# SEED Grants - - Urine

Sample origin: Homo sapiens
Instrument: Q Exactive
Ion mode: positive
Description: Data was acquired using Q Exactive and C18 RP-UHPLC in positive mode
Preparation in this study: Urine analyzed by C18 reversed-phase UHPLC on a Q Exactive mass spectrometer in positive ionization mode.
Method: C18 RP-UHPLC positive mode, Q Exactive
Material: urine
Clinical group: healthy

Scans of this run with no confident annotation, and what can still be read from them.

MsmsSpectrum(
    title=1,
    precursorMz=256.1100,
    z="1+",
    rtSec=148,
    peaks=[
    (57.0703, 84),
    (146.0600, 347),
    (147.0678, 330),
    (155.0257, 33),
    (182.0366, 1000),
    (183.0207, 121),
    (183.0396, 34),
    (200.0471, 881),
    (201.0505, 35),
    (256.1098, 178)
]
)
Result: Best ion formula, uncertain: C13H19ClNO2+. Likely class: Organooxygen compounds. Confidence 0.68.
Peak assignments: m/z 256.1098 C13H19ClNO2+ precursor | m/z 200.0471 C9H11ClNO2+ (C4H8 lost) | m/z 183.0207 C9H8ClO2+ (C4H11N lost) | m/z 182.0366 C9H9ClNO+ (C4H10O lost) | m/z 147.0678 C9H9NO+• | m/z 57.0703 C4H9+
Ranked candidates: CC(C)(C)NCC(O)c1cc(Cl)c(O)c(CO)c1 as [M+H-H2O]+, p=0.13 | CC(NC(C)(C)C)C(=O)c1ccc(O)c(Cl)c1 as [M+H]+, p=0.12 | CC(NC(C)(C)C)C(=O)c1cc(O)cc(Cl)c1 as [M+H]+, p=0.03 | other, p=0.72

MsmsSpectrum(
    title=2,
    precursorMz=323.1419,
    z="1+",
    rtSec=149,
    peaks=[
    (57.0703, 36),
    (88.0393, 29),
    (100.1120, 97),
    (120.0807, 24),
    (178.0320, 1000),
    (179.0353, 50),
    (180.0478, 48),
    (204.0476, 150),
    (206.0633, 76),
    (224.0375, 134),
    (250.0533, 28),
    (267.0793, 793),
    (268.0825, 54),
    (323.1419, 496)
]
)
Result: Ion C16H23N2O3S+, likely [M+H]+ of C16H22N2O3S; structure open. Confidence 0.79.
Peak assignments: m/z 323.1419 C16H23N2O3S+ precursor | m/z 267.0793 C12H15N2O3S+ (C4H8 lost) | m/z 224.0375 C10H10NO3S+ (C6H13N lost) | m/z 206.0633 C11H12NOS+ | m/z 204.0476 C11H10NOS+ | m/z 180.0478 C9H10NOS+ | m/z 178.0320 C9H8NOS+ | m/z 100.1120 C6H14N+

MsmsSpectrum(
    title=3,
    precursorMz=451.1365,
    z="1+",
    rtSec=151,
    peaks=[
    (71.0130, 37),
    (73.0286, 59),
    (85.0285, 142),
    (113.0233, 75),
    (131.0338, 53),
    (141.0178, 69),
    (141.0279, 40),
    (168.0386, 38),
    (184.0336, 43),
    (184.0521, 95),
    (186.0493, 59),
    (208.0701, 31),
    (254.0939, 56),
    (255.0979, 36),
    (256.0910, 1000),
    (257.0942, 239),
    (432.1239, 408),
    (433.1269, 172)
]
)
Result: By mass alone: 113.0233 C5H5O3+, 85.0285 C4H5O2+, 73.0286 C3H5O2+.

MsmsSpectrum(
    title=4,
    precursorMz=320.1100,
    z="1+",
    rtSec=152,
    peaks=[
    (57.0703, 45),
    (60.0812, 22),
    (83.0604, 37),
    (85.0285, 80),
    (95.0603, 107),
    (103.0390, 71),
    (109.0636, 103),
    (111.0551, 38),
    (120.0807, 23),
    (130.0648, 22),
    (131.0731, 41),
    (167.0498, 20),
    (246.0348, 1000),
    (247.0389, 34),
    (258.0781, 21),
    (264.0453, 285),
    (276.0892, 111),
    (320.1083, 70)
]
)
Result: By mass alone: 103.0390 C4H7O3+, 95.0603 C5H7N2+, 85.0285 C4H5O2+.

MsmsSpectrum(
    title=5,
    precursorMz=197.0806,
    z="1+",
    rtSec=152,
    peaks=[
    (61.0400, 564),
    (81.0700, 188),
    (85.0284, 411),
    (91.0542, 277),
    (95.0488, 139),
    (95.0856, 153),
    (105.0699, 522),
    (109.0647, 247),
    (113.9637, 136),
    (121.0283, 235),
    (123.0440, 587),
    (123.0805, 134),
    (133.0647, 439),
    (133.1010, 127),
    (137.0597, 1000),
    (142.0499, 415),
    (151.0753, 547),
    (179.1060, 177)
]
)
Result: Losses from the precursor: CH2O2 to 151.0753, C2H4O2 to 137.0597, CH2O2 + H2O to 133.0647, C2H2O3 to 123.0805. By mass alone: 142.0499 C6H8NO3+, 123.0805 C8H11O+, 123.0440 C7H7O2+, 109.0647 C7H9O+, 105.0699 C8H9+, 95.0856 C7H11+, 91.0542 C7H7+, 85.0284 C4H5O2+, 81.0700 C6H9+. Often a marker: 91.0542 (benzyl or tropylium); isomers are possible.

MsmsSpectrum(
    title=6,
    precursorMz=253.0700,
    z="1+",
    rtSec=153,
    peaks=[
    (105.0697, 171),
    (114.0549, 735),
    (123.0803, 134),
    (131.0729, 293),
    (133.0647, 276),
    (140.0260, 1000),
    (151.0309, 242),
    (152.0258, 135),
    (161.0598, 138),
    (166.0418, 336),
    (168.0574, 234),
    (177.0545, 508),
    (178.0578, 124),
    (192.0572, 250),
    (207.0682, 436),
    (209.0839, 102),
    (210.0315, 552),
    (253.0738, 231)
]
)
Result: By mass alone: 123.0803 C8H11O+, 114.0549 C5H8NO2+, 105.0697 C8H9+.

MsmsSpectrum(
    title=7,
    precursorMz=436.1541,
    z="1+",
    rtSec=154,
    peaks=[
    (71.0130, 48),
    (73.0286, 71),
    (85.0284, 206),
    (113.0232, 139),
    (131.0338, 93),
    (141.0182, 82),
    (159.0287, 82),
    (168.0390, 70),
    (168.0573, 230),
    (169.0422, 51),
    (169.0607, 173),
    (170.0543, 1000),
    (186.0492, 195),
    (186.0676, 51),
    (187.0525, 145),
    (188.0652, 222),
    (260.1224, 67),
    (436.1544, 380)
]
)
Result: By mass alone: 169.0607 C7H9N2O3+, 113.0232 C5H5O3+, 85.0284 C4H5O2+, 73.0286 C3H5O2+.

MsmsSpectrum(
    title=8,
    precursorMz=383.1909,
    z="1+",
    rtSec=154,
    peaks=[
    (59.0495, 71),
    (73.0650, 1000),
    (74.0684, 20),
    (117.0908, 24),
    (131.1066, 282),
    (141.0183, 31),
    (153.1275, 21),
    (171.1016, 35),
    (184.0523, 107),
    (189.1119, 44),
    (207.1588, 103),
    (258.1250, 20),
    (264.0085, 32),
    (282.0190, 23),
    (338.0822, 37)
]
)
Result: Ion C16H31O10+, likely [M+H]+ of C16H30O10; structure open. Likely class: Organooxygen compounds. Confidence 0.71.
Peak assignments: m/z 207.1588 C10H23O4+ | m/z 189.1119 C9H17O4+ | m/z 184.0523 C12H8O2+• | m/z 131.1066 C7H15O2+ | m/z 73.0650 C4H9O+ | m/z 59.0495 C3H7O+

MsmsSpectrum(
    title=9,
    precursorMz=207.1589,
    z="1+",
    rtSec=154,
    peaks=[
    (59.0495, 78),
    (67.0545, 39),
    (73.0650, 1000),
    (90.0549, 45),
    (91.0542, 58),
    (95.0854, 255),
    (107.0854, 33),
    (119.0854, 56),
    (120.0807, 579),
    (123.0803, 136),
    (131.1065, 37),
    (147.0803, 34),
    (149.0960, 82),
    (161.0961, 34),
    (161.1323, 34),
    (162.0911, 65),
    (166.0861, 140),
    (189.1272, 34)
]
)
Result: By mass alone: 120.0807 C8H10N+, 73.0650 C4H9O+, 59.0495 C3H7O+. Often a marker: 120.0807 (phenylalanine immonium); isomers are possible.

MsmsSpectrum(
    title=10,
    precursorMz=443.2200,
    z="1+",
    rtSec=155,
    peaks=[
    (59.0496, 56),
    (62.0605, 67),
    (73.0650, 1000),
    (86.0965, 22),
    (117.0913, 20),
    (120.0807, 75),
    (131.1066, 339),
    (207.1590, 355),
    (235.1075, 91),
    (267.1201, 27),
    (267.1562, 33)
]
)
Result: Formula candidates: C21H35N2O6S+ 0.50. By mass alone: 131.1066 C7H15O2+, 120.0807 C8H10N+, 73.0650 C4H9O+, 62.0605 C2H8NO+, 59.0496 C3H7O+.

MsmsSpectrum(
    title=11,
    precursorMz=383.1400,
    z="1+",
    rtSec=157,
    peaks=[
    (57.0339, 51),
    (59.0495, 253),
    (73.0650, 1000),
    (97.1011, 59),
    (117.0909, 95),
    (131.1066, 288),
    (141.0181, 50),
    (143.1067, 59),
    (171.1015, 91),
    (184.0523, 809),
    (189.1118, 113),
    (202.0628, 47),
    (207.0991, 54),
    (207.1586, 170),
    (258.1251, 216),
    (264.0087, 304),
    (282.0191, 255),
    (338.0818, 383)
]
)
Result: Losses from the precursor: C2H7N to 338.0818. By mass alone: 171.1015 C9H15O3+, 143.1067 C8H15O2+, 131.1066 C7H15O2+, 117.0909 C6H13O2+, 97.1011 C7H13+, 73.0650 C4H9O+, 59.0495 C3H7O+, 57.0339 C3H5O+.

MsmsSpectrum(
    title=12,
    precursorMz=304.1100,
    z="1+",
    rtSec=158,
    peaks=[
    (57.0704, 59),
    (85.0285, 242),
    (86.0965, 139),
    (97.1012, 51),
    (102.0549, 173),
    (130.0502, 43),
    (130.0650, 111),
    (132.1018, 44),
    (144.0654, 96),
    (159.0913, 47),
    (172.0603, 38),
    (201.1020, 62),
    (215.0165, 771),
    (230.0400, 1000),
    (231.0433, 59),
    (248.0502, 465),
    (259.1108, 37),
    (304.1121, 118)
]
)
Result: By mass alone: 144.0654 C6H10NO3+, 130.0650 C9H8N+, 102.0549 C4H8NO2+, 97.1012 C7H13+, 86.0965 C5H12N+, 85.0285 C4H5O2+, 57.0704 C4H9+.

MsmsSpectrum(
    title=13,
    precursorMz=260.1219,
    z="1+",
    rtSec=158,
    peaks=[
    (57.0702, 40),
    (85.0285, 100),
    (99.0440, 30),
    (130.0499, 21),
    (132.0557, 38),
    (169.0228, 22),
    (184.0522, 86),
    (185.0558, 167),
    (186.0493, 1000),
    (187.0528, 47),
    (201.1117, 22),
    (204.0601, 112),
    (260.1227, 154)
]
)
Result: Formula candidates: C14H18N3S+ 0.08. Losses from the precursor: C4H8 to 204.0601.

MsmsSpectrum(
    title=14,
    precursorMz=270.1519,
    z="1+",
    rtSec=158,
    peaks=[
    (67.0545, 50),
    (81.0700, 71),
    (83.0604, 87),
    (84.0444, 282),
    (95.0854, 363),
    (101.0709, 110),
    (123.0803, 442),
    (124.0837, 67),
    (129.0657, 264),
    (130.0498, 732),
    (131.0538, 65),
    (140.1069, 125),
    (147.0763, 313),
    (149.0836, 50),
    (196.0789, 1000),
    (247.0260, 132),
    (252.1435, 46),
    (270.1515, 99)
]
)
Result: Best ion formula, uncertain: C13H21N2O4+. What was isolated is the M+1 isotope of that ion. Confidence 0.57.

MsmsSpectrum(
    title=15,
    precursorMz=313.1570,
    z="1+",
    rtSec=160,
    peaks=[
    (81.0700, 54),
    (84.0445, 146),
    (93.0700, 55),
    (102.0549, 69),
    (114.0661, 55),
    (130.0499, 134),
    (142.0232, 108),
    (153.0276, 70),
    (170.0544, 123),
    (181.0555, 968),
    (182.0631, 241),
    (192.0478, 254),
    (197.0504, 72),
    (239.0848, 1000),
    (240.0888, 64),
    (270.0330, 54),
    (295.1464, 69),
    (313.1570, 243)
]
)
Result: Formula candidates: C15H25N2O3S+ 0.22. By mass alone: 130.0499 C5H8NO3+, 102.0549 C4H8NO2+, 93.0700 C7H9+, 84.0445 C4H6NO+, 81.0700 C6H9+.

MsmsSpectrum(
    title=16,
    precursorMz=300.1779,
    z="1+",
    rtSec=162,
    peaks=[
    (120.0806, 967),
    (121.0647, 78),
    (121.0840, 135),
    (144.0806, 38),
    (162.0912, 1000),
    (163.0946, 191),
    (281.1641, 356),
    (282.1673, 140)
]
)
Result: Best ion formula, uncertain: C13H27NNaO5+. Another ion of the same compound would help confirm this. Confidence 0.57.
Peak assignments: m/z 162.0912 C10H12NO+ | m/z 121.0647 C8H9O+ | m/z 120.0806 C8H10N+

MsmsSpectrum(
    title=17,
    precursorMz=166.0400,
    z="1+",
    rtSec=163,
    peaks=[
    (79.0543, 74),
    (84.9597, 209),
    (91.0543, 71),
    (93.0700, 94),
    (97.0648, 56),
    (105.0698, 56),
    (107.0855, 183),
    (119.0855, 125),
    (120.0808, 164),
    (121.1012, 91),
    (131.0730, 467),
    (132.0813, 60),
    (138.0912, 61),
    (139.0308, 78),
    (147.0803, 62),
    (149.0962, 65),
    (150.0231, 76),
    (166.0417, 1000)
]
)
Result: Ion C9H9ClN+, likely [M+H]+ of C9H8ClN; structure open.

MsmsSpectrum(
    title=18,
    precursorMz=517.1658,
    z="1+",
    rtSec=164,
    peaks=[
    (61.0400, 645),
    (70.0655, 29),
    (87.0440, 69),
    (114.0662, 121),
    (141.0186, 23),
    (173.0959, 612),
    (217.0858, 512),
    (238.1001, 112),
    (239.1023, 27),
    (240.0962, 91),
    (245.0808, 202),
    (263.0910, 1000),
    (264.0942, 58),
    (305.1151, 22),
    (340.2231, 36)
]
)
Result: By mass alone: 114.0662 C4H8N3O+, 87.0440 C4H7O2+.

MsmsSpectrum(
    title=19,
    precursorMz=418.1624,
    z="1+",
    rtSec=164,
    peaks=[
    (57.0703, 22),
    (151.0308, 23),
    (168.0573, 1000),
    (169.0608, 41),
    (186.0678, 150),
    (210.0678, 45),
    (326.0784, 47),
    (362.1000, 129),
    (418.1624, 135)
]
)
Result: [M+H]+ of C19H28ClNO7; probably CC(NC(C)(C)C)C(OC1OC(C(=O)O)C(O)C(O)C1O)c1cccc(Cl)c1 or a near isomer. Likely class: Organooxygen compounds. Confidence 0.73.
Peak assignments: m/z 418.1624 C19H29ClNO7+ precursor | m/z 362.1000 C15H21ClNO7+ (C4H8 lost) | m/z 210.0678 C11H13ClNO+ | m/z 186.0678 C9H13ClNO+ | m/z 168.0573 C9H11ClN+
Ranked candidates for C19H28ClNO7 [M+H]+: CC(NC(C)(C)C)C(OC1OC(C(=O)O)C(O)C(O)C1O)c1cccc(Cl)c1, p=0.73 | CC(C(O)c1cccc(Cl)c1)N(C1OC(C(=O)O)C(O)C(O)C1O)C(C)(C)C, p=0.05 | other, p=0.22

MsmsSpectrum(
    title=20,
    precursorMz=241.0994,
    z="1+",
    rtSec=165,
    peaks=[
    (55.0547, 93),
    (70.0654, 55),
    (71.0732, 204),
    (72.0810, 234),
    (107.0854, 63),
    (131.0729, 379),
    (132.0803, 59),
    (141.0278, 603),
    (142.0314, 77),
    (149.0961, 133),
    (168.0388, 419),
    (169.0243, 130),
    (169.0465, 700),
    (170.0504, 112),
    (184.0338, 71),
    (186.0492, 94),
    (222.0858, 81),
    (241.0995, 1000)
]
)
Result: By mass alone: 149.0961 C10H13O+, 132.0803 C9H10N+, 107.0854 C8H11+, 72.0810 C4H10N+, 70.0654 C4H8N+, 55.0547 C4H7+.

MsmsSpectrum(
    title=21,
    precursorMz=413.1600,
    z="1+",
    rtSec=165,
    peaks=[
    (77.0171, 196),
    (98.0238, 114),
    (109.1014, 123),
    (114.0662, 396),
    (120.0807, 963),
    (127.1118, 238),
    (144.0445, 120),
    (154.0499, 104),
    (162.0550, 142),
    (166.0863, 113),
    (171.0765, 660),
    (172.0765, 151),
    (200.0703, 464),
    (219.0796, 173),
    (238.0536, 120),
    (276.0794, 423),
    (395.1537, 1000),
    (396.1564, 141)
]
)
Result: By mass alone: 171.0765 C7H11N2O3+, 154.0499 C7H8NO3+, 127.1118 C8H15O+, 120.0807 C8H10N+, 114.0662 C4H8N3O+, 109.1014 C8H13+, 98.0238 C4H4NO2+. Often a marker: 120.0807 (phenylalanine immonium); isomers are possible.

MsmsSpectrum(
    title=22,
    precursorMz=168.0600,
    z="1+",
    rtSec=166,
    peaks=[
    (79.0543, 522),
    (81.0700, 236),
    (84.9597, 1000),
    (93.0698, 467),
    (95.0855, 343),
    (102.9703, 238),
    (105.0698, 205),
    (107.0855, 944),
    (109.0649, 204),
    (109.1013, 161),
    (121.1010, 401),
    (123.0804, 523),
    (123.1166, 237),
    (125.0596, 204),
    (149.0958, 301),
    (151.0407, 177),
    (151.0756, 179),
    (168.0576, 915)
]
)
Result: Best ion formula, uncertain: C6H7N4O2+. What was isolated is the M+1 isotope of that ion.

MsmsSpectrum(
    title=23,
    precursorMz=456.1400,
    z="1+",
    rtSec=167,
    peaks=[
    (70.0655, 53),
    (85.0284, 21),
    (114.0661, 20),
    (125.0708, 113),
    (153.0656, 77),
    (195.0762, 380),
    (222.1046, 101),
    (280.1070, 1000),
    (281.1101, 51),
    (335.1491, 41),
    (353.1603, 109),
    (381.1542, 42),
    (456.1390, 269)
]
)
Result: Losses from the precursor: C6H8O6 to 280.1070. By mass alone: 125.0708 C6H9N2O+, 70.0655 C4H8N+.

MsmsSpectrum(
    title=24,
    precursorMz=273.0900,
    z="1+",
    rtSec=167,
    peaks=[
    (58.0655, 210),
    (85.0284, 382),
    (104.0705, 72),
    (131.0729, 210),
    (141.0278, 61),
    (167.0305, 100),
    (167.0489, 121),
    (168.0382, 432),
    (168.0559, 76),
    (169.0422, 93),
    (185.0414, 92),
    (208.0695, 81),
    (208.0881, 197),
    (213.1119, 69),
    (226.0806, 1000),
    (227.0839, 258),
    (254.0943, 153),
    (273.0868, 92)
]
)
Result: By mass alone: 104.0705 C4H10NO2+, 85.0284 C4H5O2+, 58.0655 C3H8N+.

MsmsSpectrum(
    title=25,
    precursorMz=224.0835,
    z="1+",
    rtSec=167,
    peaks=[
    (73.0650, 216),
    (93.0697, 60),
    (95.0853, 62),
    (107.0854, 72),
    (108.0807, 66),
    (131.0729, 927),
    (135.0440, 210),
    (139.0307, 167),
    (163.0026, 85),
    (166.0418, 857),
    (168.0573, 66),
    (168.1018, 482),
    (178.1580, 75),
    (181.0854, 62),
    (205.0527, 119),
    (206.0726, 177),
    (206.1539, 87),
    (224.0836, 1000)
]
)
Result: Losses from the precursor: H2O to 206.0726. By mass alone: 108.0807 C7H10N+, 107.0854 C8H11+, 95.0853 C7H11+, 93.0697 C7H9+.
